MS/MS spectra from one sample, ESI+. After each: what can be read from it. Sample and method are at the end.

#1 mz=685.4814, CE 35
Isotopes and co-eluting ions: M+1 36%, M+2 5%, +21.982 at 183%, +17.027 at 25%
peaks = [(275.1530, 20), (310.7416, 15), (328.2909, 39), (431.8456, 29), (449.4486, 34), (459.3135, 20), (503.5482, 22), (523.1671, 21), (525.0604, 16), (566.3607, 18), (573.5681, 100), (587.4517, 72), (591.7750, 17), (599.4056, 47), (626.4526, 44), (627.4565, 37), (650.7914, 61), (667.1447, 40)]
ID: Ion formula probably C38H70O8P+. This scan alone may not settle the call. Much of the strong signal is not assigned to this ion. Retention 45.3 min.

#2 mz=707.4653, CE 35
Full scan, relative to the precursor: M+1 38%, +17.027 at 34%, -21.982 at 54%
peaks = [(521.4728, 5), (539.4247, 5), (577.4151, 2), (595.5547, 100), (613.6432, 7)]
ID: Ion formula probably C38H69NaO8P+. This ion alone may not settle the call. Much of the strong signal is not assigned to this ion. Retention 45.3 min.

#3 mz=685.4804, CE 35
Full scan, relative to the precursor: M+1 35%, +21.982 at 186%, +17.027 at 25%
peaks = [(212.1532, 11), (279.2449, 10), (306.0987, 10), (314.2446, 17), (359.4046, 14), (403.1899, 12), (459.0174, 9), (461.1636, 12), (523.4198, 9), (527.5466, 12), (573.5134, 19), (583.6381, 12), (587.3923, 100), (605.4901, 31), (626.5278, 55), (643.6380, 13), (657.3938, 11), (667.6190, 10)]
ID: Ion formula probably C38H70O8P+. This scan alone may not settle the call. Much of the strong signal is not assigned to this ion. Retention 45.3 min.

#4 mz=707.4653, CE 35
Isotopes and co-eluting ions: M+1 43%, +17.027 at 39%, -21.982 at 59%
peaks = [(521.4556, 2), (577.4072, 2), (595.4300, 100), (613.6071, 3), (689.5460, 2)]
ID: Tentatively the lipid PA 35:3 (C38H69O8P, [M+Na]+). This ion alone may not settle the call. (p = 0.64). Retention 45.3 min.

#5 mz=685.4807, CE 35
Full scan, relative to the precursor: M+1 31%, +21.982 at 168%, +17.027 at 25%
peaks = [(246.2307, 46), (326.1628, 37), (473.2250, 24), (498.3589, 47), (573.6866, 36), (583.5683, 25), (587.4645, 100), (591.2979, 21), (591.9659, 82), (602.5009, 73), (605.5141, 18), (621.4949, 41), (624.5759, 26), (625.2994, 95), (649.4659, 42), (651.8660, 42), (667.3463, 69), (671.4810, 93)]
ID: Ion formula probably C38H70O8P+. This scan alone may not settle the call. Much of the strong signal is not assigned to this ion. Retention 45.4 min.

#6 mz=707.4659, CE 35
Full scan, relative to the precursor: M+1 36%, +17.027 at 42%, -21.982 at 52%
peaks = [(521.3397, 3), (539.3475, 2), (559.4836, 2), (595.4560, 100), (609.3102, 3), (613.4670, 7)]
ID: Ion formula probably C38H69NaO8P+. This ion alone may not settle the call. Retention 45.4 min.

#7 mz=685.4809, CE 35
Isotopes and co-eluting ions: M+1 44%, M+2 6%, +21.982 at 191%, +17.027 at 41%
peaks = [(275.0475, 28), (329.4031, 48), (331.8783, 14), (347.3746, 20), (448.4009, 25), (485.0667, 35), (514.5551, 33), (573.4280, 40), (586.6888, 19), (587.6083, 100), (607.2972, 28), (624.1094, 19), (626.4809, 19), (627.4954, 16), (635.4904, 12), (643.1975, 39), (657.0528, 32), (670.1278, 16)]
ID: Ion formula probably C38H70O8P+. This scan alone may not settle the call. Much of the strong signal is not assigned to this ion. Retention 45.4 min.

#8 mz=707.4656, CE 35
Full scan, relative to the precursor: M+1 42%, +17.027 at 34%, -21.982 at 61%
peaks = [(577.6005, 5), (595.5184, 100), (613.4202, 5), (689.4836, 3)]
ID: Ion formula probably C38H69NaO8P+. This ion alone may not settle the call. Much of the strong signal is not assigned to this ion. Retention 45.4 min.

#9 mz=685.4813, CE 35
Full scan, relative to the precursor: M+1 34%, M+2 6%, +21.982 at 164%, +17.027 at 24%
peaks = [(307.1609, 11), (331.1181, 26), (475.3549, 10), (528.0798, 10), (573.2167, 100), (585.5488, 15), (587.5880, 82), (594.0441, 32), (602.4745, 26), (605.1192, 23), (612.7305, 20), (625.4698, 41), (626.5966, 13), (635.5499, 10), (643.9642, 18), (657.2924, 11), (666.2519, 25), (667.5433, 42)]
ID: Ion formula probably C38H70O8P+. This scan alone may not settle the call. Much of the strong signal is not assigned to this ion. Retention 45.4 min.

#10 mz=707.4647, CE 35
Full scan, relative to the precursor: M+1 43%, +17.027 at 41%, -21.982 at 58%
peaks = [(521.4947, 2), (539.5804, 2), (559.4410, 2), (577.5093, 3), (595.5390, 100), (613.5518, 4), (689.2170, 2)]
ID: Ion formula probably C38H69NaO8P+. This ion alone may not settle the call. Much of the strong signal is not assigned to this ion. Retention 45.4 min.

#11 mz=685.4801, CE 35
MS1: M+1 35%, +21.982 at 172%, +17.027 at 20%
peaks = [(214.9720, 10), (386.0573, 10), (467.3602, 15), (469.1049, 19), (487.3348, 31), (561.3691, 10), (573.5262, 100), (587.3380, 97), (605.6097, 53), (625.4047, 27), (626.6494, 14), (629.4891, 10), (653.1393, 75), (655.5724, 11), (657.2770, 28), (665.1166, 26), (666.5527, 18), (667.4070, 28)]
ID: Ion formula probably C38H70O8P+. This scan alone may not settle the call. Much of the strong signal is not assigned to this ion. Retention 45.4 min.

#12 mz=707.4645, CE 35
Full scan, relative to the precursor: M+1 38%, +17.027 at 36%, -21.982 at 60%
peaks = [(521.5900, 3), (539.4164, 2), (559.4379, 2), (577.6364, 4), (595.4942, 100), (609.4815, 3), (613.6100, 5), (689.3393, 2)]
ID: Ion formula probably C38H69NaO8P+. This ion alone may not settle the call. Retention 45.5 min.

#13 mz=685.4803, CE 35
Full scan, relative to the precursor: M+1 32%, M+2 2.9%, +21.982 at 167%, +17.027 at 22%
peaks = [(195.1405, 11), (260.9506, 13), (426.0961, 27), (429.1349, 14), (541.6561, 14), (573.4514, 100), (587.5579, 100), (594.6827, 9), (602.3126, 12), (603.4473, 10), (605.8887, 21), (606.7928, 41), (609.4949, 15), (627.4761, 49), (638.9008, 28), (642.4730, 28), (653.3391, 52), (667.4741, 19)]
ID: Ion formula probably C38H70O8P+. This scan alone may not settle the call. Much of the strong signal is not assigned to this ion. Retention 45.5 min.

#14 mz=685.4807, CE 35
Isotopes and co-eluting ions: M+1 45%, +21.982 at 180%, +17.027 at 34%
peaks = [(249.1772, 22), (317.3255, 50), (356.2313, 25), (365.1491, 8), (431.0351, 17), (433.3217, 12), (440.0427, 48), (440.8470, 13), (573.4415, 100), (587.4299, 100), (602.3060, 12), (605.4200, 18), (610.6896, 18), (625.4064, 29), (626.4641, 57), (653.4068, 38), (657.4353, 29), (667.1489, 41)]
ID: Ion formula probably C38H70O8P+. This scan alone may not settle the call. Retention 45.5 min.

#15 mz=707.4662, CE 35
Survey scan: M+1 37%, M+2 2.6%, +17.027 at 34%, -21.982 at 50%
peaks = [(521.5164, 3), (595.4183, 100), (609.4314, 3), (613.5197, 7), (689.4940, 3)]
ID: Ion formula probably C38H69NaO8P+. This ion alone may not settle the call. Retention 45.5 min.

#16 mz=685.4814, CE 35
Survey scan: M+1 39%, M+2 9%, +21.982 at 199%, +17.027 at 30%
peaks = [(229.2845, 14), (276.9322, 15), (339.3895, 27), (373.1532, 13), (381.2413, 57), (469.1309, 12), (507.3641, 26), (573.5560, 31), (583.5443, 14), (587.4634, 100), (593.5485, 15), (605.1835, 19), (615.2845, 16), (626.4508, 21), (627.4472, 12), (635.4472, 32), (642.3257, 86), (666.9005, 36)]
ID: Ion formula probably C38H70O8P+. This scan alone may not settle the call. Much of the strong signal is not assigned to this ion. Retention 45.5 min.

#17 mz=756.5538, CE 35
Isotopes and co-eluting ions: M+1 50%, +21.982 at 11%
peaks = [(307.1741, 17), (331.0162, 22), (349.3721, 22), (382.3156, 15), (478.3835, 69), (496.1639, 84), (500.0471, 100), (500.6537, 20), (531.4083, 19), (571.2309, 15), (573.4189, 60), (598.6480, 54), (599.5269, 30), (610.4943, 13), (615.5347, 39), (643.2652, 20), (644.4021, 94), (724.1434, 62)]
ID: Ion formula probably C42H79NO8P+. Much of the strong signal is not assigned to this ion. Retention 45.7 min.

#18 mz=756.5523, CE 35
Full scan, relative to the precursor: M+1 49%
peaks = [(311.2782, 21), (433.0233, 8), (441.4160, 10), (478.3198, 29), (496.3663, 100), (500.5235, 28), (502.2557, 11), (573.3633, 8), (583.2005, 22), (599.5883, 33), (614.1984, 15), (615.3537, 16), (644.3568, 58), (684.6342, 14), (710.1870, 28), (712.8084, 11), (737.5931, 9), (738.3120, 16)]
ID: Ion formula probably C42H79NO8P+. This scan alone may not settle the call. Much of the strong signal is not assigned to this ion. Retention 45.7 min.

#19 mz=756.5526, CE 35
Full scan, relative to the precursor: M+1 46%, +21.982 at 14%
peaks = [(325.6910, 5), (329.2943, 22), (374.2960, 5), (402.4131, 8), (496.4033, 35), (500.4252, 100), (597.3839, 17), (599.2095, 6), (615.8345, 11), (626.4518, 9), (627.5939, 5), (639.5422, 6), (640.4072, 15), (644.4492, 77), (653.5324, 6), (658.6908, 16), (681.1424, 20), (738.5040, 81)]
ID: Ion formula probably C42H79NO8P+. This scan alone may not settle the call. Much of the strong signal is not assigned to this ion. Retention 45.7 min.

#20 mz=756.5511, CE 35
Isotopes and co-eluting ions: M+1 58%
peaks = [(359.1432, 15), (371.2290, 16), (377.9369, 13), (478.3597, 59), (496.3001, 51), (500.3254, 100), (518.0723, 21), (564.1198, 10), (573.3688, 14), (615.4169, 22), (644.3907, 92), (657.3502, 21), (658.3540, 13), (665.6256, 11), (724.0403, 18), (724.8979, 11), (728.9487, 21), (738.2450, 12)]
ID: Ion formula probably C42H79NO8P+. This scan alone may not settle the call. Much of the strong signal is not assigned to this ion. Retention 45.7 min.

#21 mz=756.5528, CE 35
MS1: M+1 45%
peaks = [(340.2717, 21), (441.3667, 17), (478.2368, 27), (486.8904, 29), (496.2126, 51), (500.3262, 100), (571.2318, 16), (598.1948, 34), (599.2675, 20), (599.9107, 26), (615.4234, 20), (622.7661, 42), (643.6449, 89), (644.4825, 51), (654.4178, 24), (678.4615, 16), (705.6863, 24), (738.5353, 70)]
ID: Ion formula probably C42H79NO8P+. This scan alone may not settle the call. Much of the strong signal is not assigned to this ion. Retention 45.8 min.

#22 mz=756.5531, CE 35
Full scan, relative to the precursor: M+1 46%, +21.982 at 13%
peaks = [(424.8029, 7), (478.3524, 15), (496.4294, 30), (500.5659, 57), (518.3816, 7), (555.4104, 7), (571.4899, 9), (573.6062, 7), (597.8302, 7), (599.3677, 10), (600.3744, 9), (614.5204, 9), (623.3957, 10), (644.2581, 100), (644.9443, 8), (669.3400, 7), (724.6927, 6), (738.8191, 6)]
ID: Ion formula probably C42H79NO8P+. This scan alone may not settle the call. Retention 45.8 min.

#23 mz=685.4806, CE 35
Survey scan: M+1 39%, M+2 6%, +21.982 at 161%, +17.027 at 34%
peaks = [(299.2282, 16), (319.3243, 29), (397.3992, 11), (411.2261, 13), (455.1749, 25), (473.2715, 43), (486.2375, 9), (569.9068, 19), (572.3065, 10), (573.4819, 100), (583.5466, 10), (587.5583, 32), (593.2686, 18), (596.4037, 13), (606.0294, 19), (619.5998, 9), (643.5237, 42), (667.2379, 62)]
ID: Ion formula probably C38H70O8P+. Much of the strong signal is not assigned to this ion. Retention 45.9 min.

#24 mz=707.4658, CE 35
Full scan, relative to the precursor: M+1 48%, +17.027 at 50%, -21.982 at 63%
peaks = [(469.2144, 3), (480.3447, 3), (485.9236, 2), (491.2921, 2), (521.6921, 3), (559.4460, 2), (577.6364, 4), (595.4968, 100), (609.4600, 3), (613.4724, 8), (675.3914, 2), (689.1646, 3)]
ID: Ion formula probably C38H69NaO8P+. This ion alone may not settle the call. Retention 46.2 min.

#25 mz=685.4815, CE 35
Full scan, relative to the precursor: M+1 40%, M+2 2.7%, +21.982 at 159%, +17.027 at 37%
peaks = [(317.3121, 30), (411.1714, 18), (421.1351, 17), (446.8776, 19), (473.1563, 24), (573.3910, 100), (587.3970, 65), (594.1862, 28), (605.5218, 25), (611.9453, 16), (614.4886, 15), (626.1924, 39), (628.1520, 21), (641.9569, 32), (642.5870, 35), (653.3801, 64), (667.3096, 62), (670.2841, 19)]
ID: Ion formula probably C38H70O8P+. This scan alone may not settle the call. Much of the strong signal is not assigned to this ion. Retention 46.2 min.

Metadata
Study organism: Brassica oleracea var. capitata
Acquired on: LTQ-FT (Thermo Fisher Scientific)
This injection: tissue: leaf; organism: Brassica oleracea var. capitata; cultivar: Kinkei201gou
Project: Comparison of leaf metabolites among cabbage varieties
